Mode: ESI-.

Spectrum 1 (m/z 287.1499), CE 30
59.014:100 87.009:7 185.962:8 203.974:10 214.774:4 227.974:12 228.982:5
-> Ion formula probably C14H23O6-. The spectrum may be mixed. Observed at 12.8 min.
Assigned peaks: 59.014 = C2H3O2-; 87.009 = C3H3O3-

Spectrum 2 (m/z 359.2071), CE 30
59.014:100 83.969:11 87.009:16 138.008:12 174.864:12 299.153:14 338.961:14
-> Composition C18H31O7-; not identified further. A better scan would help confirm this. The spectrum may be mixed. Observed at 12.9 min.
Assigned peaks: 59.014 = C2H3O2-; 87.009 = C3H3O3-

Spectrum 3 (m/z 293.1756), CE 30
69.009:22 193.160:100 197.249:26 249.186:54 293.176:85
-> C17H25O4-; most likely C17H26O4 as [M-H]-. No structure assigned. Observed at 12.9 min.
Assigned peaks: 193.160 = C13H21O-; 249.186 = C16H25O2- (CO2 lost); 293.176 = precursor
Ranked candidates for C17H26O4 [M-H]-: CC(C(=O)O)C(=O)OC1(C(C)C)C2CC3CC(C2)CC1C3 9%; CC(C(=O)O)C(=O)OC1(C(C)C)CC2CC1C1CCCC21 5%; other 86%

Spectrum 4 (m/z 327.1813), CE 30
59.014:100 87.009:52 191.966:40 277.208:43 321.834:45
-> Composition C17H27O6-; not identified further. A better scan would help confirm this. The spectrum may be mixed. Observed at 12.8 min.
Assigned peaks: 59.014 = C2H3O2-; 87.009 = C3H3O3-

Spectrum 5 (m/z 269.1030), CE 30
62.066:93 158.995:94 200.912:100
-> Ion formula probably C13H17O6-. A better scan would help confirm this. The spectrum may be mixed. Observed at 12.8 min.

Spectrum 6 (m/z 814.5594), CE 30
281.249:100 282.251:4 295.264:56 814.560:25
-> Tentatively the lipid PS 38:2 (C44H82NO10P, [M-H]-). Observed at 12.8 min.
Assigned peaks: 281.249 = C18H33O2-; 295.264 = C19H35O2-; 814.560 = precursor

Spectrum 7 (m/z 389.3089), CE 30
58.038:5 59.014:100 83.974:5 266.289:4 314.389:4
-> Formula candidates: C22H45O3S-, score 0.28. The spectrum may be mixed. Observed at 12.8 min.

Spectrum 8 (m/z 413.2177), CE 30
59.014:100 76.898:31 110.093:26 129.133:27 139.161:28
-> Ion formula probably C21H33O8-. The spectrum may be mixed. Observed at 12.9 min.

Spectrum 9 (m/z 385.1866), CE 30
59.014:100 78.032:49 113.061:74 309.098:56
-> Ion formula probably C19H29O8-. A better scan would help confirm this. The spectrum may be mixed. Observed at 12.8 min.
Assigned peaks: 59.014 = C2H3O2-; 113.061 = C6H9O2-

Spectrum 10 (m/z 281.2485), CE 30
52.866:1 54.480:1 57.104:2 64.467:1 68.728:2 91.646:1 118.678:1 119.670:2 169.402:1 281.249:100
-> Ion formula probably C18H33O2-. A better scan would help confirm this. Observed at 12.8 min.

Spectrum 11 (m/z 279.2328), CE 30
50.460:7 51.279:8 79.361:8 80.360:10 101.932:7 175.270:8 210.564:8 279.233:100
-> Composition C18H31O2-; not identified further. May be an in-source fragment. Observed at 12.8 min.

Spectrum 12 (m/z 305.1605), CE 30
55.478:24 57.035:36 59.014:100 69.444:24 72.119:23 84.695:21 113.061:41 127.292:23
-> Ion formula probably C14H25O7-. Observed at 12.8 min.
Assigned peaks: 57.035 = C3H5O-; 59.014 = C2H3O2-; 113.061 = C6H9O2-

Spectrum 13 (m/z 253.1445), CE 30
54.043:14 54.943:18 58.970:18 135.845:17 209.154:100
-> Ion formula probably C14H21O4-. The spectrum may be mixed. Observed at 12.8 min.
Assigned peaks: 209.154 = C13H21O2- (CO2 lost)
Ranked candidates for C14H22O4 [M-H]-: C=C1C(=O)OC(CCCCCCCC)C1C(=O)O 26%; other 74%

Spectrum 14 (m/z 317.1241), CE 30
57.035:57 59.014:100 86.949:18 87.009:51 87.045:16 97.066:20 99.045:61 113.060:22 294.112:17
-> Ion formula probably C14H21O8-. The spectrum may be mixed. Observed at 12.9 min.
Assigned peaks: 57.035 = C3H5O-; 59.014 = C2H3O2-; 87.009 = C3H3O3-; 87.045 = C4H7O2-; 97.066 = C6H9O-; 99.045 = C5H7O2-; 113.060 = C6H9O2-

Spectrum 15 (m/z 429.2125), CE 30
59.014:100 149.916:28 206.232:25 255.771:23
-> Ion formula probably C21H33O9-. The spectrum may be mixed. Observed at 12.8 min.
Assigned peaks: 59.014 = C2H3O2-

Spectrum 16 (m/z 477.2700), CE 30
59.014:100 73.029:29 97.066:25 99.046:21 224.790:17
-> Ion formula probably C23H41O10-. Another ion of the same compound would help confirm this. The spectrum may be mixed. Observed at 12.8 min.
Assigned peaks: 59.014 = C2H3O2-; 73.029 = C3H5O2-; 97.066 = C6H9O-; 99.046 = C5H7O2-

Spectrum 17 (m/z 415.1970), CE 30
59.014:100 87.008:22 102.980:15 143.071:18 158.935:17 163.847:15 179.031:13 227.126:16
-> Composition C20H31O9-; not identified further. A better scan would help confirm this. The spectrum may be mixed. Observed at 12.9 min.
Assigned peaks: 59.014 = C2H3O2-; 87.008 = C3H3O3-; 143.071 = C7H11O3-

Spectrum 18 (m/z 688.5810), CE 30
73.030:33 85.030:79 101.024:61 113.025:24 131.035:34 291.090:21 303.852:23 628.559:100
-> Ion formula probably C40H79O8-. The selected precursor is its M+1 isotope peak. Observed at 12.8 min.

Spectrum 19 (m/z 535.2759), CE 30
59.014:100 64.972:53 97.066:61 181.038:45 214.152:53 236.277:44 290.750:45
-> Ion formula probably C25H43O12-. Another ion of the same compound would help confirm this. Much of the strong signal is not assigned to this ion. The spectrum may be mixed. Observed at 12.8 min.

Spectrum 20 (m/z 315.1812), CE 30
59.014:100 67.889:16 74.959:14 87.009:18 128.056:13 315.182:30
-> Ion formula probably C16H27O6-. The spectrum may be mixed. Observed at 12.9 min.
Assigned peaks: 59.014 = C2H3O2-; 87.009 = C3H3O3-; 315.182 = precursor

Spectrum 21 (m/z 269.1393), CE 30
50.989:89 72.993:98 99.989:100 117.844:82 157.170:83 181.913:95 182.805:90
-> Ion formula probably C14H21O5-. A better scan would help confirm this. The spectrum may be mixed. Observed at 12.9 min.

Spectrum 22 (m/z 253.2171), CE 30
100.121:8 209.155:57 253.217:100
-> Composition C16H29O2-; not identified further. A better scan would help confirm this. The spectrum may be mixed. Observed at 12.8 min.
Assigned peaks: 209.155 = C13H21O2- (C3H8 lost); 253.217 = precursor

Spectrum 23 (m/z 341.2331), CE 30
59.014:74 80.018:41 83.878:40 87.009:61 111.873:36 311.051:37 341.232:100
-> Composition C19H33O5-; not identified further. A better scan would help confirm this. The spectrum may be mixed. Observed at 12.8 min.

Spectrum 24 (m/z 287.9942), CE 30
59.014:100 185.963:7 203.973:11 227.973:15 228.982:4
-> Formula candidates: C6H11NO8PS-, score 0.16. Mass differences fit C2H4O2 to 227.973. Observed at 12.8 min.

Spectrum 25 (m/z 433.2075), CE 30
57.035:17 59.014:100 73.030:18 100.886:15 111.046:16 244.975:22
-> Ion formula probably C20H33O10-. A better scan would help confirm this. Observed at 12.8 min.
Assigned peaks: 57.035 = C3H5O-; 59.014 = C2H3O2-; 73.030 = C3H5O2-; 111.046 = C6H7O2-

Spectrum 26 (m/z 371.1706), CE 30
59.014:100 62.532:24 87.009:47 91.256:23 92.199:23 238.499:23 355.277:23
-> Composition C18H27O8-; not identified further. The spectrum may be mixed. Observed at 12.8 min.
Assigned peaks: 59.014 = C2H3O2-; 87.009 = C3H3O3-

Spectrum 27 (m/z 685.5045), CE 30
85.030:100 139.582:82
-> Ion formula probably C42H69O7-. Observed at 12.8 min.
Assigned peaks: 85.030 = C4H5O2-

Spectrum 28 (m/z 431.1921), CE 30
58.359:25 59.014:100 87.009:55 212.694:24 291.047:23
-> Ion formula probably C20H31O10-. The spectrum may be mixed. Observed at 12.8 min.
Assigned peaks: 59.014 = C2H3O2-; 87.009 = C3H3O3-

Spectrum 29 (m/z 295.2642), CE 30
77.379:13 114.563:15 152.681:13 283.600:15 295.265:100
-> Composition C19H35O2-; not identified further. May be an in-source fragment. The spectrum may be mixed. Observed at 12.8 min.

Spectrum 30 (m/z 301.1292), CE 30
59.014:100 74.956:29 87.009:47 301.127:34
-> Composition C14H21O7-; not identified further. A better scan would help confirm this. The spectrum may be mixed. Observed at 12.8 min.
Assigned peaks: 59.014 = C2H3O2-; 87.009 = C3H3O3-; 301.127 = precursor

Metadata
Organism: Caenorhabditis elegans
MS platform: Thermo Orbitrap ID-X Tribrid
Material: whole worms (day 1 adults)
Method: negative mode lipidomics, C18
Time: day 1 adult
Genotype: wild type
Medium: NGM plates with OP50, 51 mM NaCl
Sample metadata: sample source: C.Elegans tissue
Study: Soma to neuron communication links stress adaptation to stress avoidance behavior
